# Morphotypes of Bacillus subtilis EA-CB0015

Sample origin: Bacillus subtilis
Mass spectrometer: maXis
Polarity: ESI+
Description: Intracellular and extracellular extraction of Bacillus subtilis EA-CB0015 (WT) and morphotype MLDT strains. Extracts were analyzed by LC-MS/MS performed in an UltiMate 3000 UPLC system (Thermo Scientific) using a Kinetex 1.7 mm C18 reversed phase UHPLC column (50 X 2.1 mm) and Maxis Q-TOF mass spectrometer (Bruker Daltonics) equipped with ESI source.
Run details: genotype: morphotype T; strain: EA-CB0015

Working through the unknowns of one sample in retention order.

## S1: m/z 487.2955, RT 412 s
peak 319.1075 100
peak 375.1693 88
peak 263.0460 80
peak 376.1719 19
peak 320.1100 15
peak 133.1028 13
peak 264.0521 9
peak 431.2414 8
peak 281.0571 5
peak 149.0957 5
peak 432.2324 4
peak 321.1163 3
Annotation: Tentatively CC(C)(C)c1cc2c(c(C(C)(C)C)c1)OP(=O)(O)Oc1c(cc(C(C)(C)C)cc1C(C)(C)C)C2 (C29H43O4P, [M+H]+). This scan alone may not settle the call. Estimated probability 0.53.
Peaks: m/z 133.1028 C10H13+ | m/z 149.0957 C10H13O+ | m/z 263.0460 C13H12O4P+ | m/z 319.1075 C17H20O4P+ (C12H24 lost)
Ranked candidates for C29H43O4P [M+H]+: CC(C)(C)c1cc2c(c(C(C)(C)C)c1)OP(=O)(O)Oc1c(cc(C(C)(C)C)cc1C(C)(C)C)C2, p=0.53 | none of these, p=0.47

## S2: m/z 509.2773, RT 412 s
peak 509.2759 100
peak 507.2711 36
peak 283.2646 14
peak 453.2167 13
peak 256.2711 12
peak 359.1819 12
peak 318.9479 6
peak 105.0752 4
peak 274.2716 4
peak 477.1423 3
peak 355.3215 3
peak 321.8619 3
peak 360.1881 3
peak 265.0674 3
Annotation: Ion formula probably C31H38N2NaO3+. Another ion of the same compound would help confirm this.

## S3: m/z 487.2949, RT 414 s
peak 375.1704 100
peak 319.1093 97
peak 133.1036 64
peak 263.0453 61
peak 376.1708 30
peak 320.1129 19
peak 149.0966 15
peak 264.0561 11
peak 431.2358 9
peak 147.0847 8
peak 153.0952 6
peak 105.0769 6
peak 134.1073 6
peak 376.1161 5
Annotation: Tentatively CC(C)(C)c1cc2c(c(C(C)(C)C)c1)OP(=O)(O)Oc1c(cc(C(C)(C)C)cc1C(C)(C)C)C2 (C29H43O4P, [M+H]+). This scan alone may not settle the call. Estimated probability 0.52.
Peaks: m/z 149.0966 C10H13O+ | m/z 263.0453 C13H12O4P+ | m/z 319.1093 C17H20O4P+ (C12H24 lost) | m/z 375.1704 C21H28O4P+ (C8H16 lost) | m/z 431.2358 C25H36O4P+ (C4H8 lost)
Ranked candidates for C29H43O4P [M+H]+: CC(C)(C)c1cc2c(c(C(C)(C)C)c1)OP(=O)(O)Oc1c(cc(C(C)(C)C)cc1C(C)(C)C)C2, p=0.52 | none of these, p=0.48

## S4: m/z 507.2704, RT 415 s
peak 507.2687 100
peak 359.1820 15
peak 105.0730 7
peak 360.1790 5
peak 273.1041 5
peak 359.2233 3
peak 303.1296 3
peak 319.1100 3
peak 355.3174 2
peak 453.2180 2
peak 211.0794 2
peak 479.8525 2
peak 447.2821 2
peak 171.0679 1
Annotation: Ion formula probably C29H40NaO6+. Another ion of the same compound would help confirm this.

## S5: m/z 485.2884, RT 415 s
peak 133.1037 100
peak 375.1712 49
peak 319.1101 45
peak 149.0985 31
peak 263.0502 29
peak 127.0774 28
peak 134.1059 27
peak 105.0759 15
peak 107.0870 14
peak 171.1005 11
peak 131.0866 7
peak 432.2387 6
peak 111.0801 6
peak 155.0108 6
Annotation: Ion formula probably C29H41O6+. This scan alone may not settle the call. Some main peaks are unassigned, so the spectrum may be mixed.

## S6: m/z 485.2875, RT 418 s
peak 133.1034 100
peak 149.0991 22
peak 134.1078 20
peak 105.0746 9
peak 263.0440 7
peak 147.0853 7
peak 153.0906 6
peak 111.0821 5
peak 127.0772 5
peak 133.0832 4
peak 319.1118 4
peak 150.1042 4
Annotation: Ion formula probably C29H41O6+. This scan alone may not settle the call. Some main peaks are unassigned, so the spectrum may be mixed.

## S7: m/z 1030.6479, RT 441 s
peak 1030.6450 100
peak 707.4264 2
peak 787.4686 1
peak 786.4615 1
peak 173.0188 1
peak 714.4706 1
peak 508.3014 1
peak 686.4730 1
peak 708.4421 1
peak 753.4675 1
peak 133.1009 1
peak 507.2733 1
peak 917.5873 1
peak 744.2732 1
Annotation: [M+Na]+ of C51H89N7O13; a weak lead is Surfactin A, CC(C)CCCCCCCC1CC(=O)NC(CCC(=O)O)C(=O)NC(CC(C)C)C(=O)NC(CC(C)C)C(=O)NC(C(C)C)C(=O)NC(CC(=O)O)C(=O)NC(CC(C)C)C(=O)NC(CC(C)C)C(=O)O1 or something close to it. This scan alone may not settle the call. Estimated probability 0.70.
Peaks: m/z 133.1009 C10H13+ | m/z 1030.6450 C51H89N7NaO13+ (precursor)
Ranked candidates for C51H89N7O13 [M+Na]+: Surfactin A, CC(C)CCCCCCCC1CC(=O)NC(CCC(=O)O)C(=O)NC(CC(C)C)C(=O)NC(CC(C)C)C(=O)NC(C(C)C)C(=O)NC(CC(=O)O)C(=O)NC(CC(C)C)C(=O)NC(CC(C)C)C(=O)O1, p=0.26 | CCC(C)CCCCCCC1CC(=O)NC(CCC(=O)O)C(=O)NC(CC(C)C)C(=O)NC(CC(C)C)C(=O)NC(C(C)C)C(=O)NC(CC(=O)O)C(=O)NC(CC(C)C)C(=O)NC(CC(C)C)C(=O)O1, p=0.03 | none of these, p=0.71

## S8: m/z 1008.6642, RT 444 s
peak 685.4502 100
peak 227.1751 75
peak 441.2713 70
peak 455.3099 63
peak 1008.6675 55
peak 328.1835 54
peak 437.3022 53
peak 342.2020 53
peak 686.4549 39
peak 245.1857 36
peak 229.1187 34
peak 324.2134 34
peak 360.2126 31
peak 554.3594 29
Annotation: Likely Surfactin A, CC(C)CCCCCCCC1CC(=O)NC(CCC(=O)O)C(=O)NC(CC(C)C)C(=O)NC(CC(C)C)C(=O)NC(C(C)C)C(=O)NC(CC(=O)O)C(=O)NC(CC(C)C)C(=O)NC(CC(C)C)C(=O)O1 or a close isomer (C51H89N7O13, [M+H]+). Likely class: Peptidomimetics. Estimated probability 0.88.
Peaks: m/z 227.1751 C12H23N2O2+ | m/z 245.1857 C12H25N2O3+ | m/z 1008.6675 C51H90N7O13+ (precursor)
Ranked candidates for C51H89N7O13 [M+H]+: Surfactin A, CC(C)CCCCCCCC1CC(=O)NC(CCC(=O)O)C(=O)NC(CC(C)C)C(=O)NC(CC(C)C)C(=O)NC(C(C)C)C(=O)NC(CC(=O)O)C(=O)NC(CC(C)C)C(=O)NC(CC(C)C)C(=O)O1, p=0.13 | CCC(C)CCCCCCC1CC(=O)NC(CCC(=O)O)C(=O)NC(CC(C)C)C(=O)NC(CC(C)C)C(=O)NC(C(C)C)C(=O)NC(CC(=O)O)C(=O)NC(CC(C)C)C(=O)NC(CC(C)C)C(=O)O1, p=0.07 | CCC(C)C1NC(=O)C(CC(C)C)NC(=O)C(CC(=O)O)NC(=O)C(C(C)C)NC(=O)C(CC(C)C)NC(=O)C(CC(C)C)NC(=O)C(CCC(=O)O)NC(=O)CC(CCCCCCCC(C)C)OC1=O, p=0.05 | none of these, p=0.75
